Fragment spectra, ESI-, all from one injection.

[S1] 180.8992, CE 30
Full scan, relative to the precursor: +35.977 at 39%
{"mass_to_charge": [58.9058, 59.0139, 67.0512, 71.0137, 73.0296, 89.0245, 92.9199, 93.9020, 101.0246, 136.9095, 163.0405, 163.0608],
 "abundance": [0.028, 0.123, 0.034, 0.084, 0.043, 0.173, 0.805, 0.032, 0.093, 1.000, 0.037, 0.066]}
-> Reads as inorganic or metal-containing ion. A better scan would help confirm this. Estimated probability 0.78. Eluted at 1.6 min.

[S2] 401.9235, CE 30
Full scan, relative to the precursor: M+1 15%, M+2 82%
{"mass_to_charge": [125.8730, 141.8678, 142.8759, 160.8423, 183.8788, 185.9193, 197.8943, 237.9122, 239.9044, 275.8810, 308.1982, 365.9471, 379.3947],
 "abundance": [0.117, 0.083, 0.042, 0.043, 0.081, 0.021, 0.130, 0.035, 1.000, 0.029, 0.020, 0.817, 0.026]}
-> Reads as inorganic or metal-containing ion. Estimated probability 0.80. Eluted at 1.6 min.

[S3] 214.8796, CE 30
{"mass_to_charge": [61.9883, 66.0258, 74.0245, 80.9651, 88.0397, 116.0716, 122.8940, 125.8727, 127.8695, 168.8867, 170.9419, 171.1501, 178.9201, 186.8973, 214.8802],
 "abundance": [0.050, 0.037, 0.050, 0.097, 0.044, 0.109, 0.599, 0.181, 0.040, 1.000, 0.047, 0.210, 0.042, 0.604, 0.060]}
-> Reads as inorganic or metal-containing ion. Estimated probability 0.80. Eluted at 1.6 min.

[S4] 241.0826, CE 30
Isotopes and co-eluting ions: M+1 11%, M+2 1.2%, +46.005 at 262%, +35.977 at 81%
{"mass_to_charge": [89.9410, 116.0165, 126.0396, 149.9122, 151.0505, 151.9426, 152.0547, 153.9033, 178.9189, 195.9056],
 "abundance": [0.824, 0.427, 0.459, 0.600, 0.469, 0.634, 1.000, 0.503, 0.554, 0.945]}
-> The ion is C10H13N2O5-. A better scan would help confirm this. Much of the strong signal is not assigned to this ion. Eluted at 1.6 min.

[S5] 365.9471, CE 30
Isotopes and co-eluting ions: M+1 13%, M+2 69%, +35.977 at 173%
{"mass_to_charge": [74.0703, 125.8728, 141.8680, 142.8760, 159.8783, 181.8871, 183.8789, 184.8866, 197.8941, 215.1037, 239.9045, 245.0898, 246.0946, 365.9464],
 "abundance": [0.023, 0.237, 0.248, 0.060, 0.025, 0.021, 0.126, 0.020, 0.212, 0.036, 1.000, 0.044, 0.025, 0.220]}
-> Reads as inorganic or metal-containing ion. Estimated probability 0.80. Eluted at 1.6 min.

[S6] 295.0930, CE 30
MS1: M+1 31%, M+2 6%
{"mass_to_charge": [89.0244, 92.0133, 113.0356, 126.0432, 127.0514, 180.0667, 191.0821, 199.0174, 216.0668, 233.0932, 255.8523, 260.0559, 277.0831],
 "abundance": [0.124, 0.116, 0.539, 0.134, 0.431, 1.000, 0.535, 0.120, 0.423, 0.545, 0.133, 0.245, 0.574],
 "label": ["C3H5O3-", "", "C4H5N2O2-", "C5H6N2O2-•", "C5H7N2O2-", "C9H10NO3-", "C10H11N2O2-", "", "C12H10NO3- (CH5NO3 lost)", "C12H13N2O3- (CH2O3 lost)", "", "C13H10NO5- (H2O + NH3 lost)", "C13H13N2O5- (H2O lost)"]}
-> Likely Aspartyltyrosine, NC(CC(=O)O)C(=O)NC(Cc1ccc(O)cc1)C(=O)O or a close isomer (C13H16N2O6, [M-H]-). Estimated probability 0.74. Eluted at 1.6 min.
Ranked candidates for C13H16N2O6 [M-H]-: Aspartyltyrosine, NC(CC(=O)O)C(=O)NC(Cc1ccc(O)cc1)C(=O)O 0.74; none of these 0.26

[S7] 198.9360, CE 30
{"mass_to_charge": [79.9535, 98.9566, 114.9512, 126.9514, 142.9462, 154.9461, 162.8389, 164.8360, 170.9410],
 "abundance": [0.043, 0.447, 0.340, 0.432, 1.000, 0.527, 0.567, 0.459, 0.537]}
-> Reads as inorganic or metal-containing ion. Estimated probability 0.80. Eluted at 1.6 min.

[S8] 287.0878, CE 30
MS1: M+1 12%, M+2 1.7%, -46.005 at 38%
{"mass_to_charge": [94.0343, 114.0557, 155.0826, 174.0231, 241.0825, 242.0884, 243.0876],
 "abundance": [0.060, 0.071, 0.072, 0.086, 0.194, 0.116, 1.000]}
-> Tentative composition C11H15N2O7-. Eluted at 1.6 min.

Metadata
Organism or sample type: Mus musculus
Acquired on: Thermo Orbitrap Exploris 120
Run details: treatment: sodium fluoride (gavage); dose: 24 mg/kg; time: 8 weeks; extract: 80% methanol-water; strain: C57BL/6J; material: ileal contents
Title: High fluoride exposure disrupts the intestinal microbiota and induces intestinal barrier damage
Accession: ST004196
